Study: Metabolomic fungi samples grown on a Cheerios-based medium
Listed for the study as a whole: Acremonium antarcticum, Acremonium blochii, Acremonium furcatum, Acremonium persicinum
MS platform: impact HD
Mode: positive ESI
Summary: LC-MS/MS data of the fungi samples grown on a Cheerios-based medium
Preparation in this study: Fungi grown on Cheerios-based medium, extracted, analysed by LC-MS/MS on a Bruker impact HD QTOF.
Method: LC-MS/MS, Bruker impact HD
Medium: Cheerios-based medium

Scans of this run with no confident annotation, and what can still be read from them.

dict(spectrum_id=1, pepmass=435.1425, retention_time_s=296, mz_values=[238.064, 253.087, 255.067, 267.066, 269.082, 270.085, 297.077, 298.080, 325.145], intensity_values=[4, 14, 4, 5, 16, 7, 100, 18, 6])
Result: Reads as metal adduct ion. (p = 0.54)

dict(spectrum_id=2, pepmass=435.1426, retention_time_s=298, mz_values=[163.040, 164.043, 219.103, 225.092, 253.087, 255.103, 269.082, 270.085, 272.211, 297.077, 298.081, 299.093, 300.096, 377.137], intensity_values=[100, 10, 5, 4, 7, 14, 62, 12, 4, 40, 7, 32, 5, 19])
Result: Formula candidates: C20H23N2O9+ (score 0.15, explains 92%). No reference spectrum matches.

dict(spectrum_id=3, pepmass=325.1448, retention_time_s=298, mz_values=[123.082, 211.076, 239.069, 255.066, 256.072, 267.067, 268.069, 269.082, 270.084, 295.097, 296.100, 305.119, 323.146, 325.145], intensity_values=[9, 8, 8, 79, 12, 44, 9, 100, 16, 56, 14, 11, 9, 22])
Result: Losses from the precursor: C4H8 to 269.082. C20H21O4+; most likely C20H20O4 as [M+H]+. No structure assigned. (p = 0.89)

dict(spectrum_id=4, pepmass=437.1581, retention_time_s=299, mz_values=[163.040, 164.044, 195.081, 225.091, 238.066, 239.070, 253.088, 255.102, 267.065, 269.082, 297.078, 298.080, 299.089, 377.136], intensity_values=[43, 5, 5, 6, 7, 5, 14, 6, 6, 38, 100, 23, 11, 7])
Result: Formula candidates: C23H26NaO7+ (score 0.25, explains 97%); C20H25N2O9+ (score 0.11, explains 97%). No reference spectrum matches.

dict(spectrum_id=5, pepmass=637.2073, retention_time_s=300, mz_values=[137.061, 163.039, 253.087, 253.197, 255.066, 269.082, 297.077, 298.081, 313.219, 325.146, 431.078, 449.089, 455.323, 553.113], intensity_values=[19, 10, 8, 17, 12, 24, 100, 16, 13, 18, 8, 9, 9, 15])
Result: Formula candidates: C37H33O10+ (score 0.17, explains 89%). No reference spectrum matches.

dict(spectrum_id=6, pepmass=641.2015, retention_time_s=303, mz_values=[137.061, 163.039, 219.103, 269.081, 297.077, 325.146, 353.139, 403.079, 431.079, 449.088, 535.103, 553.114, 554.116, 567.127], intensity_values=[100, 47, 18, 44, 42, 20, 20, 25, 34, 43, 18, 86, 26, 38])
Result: Formula candidates: C31H33N2O13+ (score 0.20, explains 96%). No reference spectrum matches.

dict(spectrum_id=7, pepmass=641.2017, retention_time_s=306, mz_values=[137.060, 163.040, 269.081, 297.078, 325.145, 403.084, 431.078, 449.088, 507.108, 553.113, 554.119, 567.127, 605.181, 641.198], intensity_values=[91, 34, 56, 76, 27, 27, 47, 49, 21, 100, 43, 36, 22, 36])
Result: Losses from the precursor: 2 H2O to 605.181. Formula candidates: C36H33O11+ (score 0.37, explains 96%). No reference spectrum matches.

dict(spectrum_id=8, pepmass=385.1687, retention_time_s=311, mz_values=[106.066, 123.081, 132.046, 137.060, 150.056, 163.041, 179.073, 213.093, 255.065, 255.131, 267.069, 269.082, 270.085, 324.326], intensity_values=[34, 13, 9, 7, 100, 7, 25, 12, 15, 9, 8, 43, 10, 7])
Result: Tentative composition C22H25O6+. This scan alone may not settle the call. Much of the strong signal is not assigned to this ion.

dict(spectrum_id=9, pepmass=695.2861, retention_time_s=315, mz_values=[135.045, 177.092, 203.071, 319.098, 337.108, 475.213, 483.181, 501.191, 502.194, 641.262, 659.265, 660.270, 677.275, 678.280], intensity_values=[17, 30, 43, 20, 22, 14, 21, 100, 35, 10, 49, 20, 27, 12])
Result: Losses from the precursor: H2O to 677.275, 2 H2O to 659.265, 3 H2O to 641.262. Formula candidates: C36H43N2O12+ (score 0.15, explains 100%). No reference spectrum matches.

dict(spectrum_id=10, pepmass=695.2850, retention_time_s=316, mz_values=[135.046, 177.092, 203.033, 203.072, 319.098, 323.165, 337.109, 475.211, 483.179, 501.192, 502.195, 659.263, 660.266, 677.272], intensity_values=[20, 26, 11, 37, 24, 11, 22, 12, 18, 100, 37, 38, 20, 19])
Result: Losses from the precursor: H2O to 677.272, 2 H2O to 659.263. Formula candidates: C36H43N2O12+ (score 0.17, explains 100%). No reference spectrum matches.

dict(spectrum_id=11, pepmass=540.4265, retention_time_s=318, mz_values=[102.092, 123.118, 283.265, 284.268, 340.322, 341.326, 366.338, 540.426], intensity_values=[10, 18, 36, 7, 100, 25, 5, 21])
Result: C31H58NO6+; most likely C31H57NO6 as [M+H]+. No structure assigned. (p = 0.81).
Candidates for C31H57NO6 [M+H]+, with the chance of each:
- CCCCCCCCCCCCCCCC(=O)OCCN1C(C)(C)CC(OC(=O)CCC(=O)O)CC1(C)C (in silico) (0.23)
- other (0.77)

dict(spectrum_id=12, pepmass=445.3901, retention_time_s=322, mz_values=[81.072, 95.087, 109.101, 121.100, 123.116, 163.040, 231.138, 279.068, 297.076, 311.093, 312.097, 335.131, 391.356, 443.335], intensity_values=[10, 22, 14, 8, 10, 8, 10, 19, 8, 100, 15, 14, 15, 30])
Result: Losses from the precursor: 3 H2O to 391.356. Composition C26H53O5+; not identified further. This scan alone may not settle the call. Much of the strong signal is not assigned to this ion.

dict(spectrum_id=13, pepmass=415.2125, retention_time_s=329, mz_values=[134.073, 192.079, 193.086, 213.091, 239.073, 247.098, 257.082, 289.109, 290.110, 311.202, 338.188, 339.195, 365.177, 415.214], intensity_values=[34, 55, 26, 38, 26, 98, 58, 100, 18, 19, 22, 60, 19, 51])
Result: Tentative composition C24H31O6+. (p = 0.78)

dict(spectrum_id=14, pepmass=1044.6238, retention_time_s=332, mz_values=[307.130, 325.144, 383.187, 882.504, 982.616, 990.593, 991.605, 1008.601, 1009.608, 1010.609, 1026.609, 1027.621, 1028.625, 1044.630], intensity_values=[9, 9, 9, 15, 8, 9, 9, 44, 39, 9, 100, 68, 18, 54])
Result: Losses from the precursor: H2O to 1026.609, 2 H2O to 1008.601. No confident formula. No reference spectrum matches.

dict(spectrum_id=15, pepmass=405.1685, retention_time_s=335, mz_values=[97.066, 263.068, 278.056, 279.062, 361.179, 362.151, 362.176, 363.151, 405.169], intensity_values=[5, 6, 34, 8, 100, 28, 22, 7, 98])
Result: Losses from the precursor: CO2 to 361.179. C23H26NaO5+; most likely C23H26O5 as [M+Na]+. No structure assigned. Another ion of the same compound would help confirm this. (p = 0.78)

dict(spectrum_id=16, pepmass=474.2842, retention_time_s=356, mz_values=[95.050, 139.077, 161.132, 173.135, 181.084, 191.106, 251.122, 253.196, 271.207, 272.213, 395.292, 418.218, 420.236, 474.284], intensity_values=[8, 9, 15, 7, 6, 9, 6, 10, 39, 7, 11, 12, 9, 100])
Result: Losses from the precursor: C8H13NO5 to 271.207. Tentative composition C27H40NO6+. This scan alone may not settle the call. (p = 0.56)

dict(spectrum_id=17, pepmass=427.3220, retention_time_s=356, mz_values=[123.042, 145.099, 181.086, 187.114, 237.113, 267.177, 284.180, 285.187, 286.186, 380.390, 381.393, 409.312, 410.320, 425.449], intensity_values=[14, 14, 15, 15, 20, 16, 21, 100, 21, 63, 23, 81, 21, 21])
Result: Losses from the precursor: H2O to 409.312. Tentative composition C28H43O3+. (p = 0.83).
Candidates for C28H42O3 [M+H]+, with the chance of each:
- 5,8-Epidioxyergosta-6,9(11),22-trien-3-ol, CC(C)C(C)C=CC(C)C1CCC2C34C=CC5(CC(O)CCC5(C)C3=CCC12C)OO4 (0.16)
- other (0.84)

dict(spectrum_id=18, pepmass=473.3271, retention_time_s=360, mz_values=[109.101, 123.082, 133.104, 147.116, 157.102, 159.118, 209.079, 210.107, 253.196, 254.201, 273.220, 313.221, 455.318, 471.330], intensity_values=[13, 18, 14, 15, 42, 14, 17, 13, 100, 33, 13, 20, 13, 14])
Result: Losses from the precursor: H2O to 455.318. Tentative composition C29H45O5+. (p = 0.85).
Candidates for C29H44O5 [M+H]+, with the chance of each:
- CC(=O)OC1CCC2(C)C(=CCC3C2CCC2(C)C3CC3OC4(CC(C)CO4)C(O)C(C)C32)C1 (0.37)
- CC(=O)OC1C2=CCC3C(CCC4(C)C3CC3OC5(CCC(C)CO5)C(C)C34)C2(C)CCC1O (0.05)
- CC(=O)OC1CCC2(C)C(CCC3C2CCC2(C)C3CC3OC4(OCC(C)C5OC54)C(C)C32)C1 (0.05)
- other (0.53)

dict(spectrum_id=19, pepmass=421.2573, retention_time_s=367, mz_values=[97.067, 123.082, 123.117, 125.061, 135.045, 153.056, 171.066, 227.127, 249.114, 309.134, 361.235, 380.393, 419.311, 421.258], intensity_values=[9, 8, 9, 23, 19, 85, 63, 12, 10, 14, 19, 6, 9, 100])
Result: Losses from the precursor: C2H4O2 to 361.235. Tentative composition C22H38NaO6+. (p = 0.66)

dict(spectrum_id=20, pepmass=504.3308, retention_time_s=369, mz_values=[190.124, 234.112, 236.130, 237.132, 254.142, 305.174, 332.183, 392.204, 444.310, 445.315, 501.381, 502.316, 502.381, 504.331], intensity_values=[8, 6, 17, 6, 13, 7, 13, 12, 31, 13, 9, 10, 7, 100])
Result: Losses from the precursor: C2H4O2 to 444.310. Tentative composition C27H47NNaO6+. (p = 0.54)

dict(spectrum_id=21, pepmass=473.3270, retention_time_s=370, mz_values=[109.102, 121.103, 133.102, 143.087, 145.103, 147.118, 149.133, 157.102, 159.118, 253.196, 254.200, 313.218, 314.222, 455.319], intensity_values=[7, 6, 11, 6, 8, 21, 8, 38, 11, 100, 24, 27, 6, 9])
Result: Tentatively CC(=O)OC1CCC2(C)C(=CCC3C2CCC2(C)C3CC3OC4(CCC(C)(O)CO4)C(C)C32)C1 or a related isomer (C29H44O5, [M+H]+). (p = 0.51)

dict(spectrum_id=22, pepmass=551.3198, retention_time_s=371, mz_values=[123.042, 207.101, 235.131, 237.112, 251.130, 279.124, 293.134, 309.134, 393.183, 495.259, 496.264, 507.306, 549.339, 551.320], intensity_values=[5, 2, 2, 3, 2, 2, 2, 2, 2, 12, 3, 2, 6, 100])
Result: Losses from the precursor: C4H8 to 495.259. No confident formula. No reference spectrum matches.

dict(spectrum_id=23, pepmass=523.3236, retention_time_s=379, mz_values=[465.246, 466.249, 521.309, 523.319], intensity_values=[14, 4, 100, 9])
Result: Tentative composition C27H46NaO8+. What was isolated is the M+2 isotope of that ion. (p = 0.56)

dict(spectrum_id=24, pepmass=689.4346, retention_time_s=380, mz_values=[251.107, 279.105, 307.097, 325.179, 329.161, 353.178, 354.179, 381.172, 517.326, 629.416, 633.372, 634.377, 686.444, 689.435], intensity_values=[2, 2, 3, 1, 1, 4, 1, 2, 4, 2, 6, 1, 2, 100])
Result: Losses from the precursor: C4H8 to 633.372, C2H4O2 to 629.416. No confident formula. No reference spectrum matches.

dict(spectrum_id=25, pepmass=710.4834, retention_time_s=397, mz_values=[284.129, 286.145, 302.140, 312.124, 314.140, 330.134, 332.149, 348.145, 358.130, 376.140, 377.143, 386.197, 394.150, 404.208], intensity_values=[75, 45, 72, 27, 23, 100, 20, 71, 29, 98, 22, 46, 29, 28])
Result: Formula candidates: C39H69NO8P+ (score 0.11, explains 100%). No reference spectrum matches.

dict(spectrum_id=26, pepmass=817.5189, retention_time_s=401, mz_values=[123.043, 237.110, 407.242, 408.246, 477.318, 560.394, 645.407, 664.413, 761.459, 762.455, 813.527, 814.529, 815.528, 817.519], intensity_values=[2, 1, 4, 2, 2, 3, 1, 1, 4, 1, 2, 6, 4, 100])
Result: Losses from the precursor: C4H8 to 761.459. No confident formula. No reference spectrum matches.

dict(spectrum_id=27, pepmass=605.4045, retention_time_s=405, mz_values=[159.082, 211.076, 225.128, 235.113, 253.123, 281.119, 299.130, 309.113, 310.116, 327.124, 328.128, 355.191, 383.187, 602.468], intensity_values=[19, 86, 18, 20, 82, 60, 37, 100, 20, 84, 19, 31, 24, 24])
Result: Tentative composition C35H57O8+. Another ion of the same compound would help confirm this. (p = 0.68)

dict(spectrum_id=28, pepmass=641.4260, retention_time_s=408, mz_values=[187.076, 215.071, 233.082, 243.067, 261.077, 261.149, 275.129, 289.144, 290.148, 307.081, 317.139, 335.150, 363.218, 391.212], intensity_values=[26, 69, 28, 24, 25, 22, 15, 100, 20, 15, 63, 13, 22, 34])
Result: Tentative composition C35H61O10+. Another ion of the same compound would help confirm this. (p = 0.60)

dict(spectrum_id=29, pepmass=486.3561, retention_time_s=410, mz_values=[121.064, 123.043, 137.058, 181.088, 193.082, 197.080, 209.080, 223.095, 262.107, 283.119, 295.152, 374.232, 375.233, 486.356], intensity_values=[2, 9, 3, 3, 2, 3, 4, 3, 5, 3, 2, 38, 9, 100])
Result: Formula candidates: C25H48N3O6+ (score 0.11, explains 77%). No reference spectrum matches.
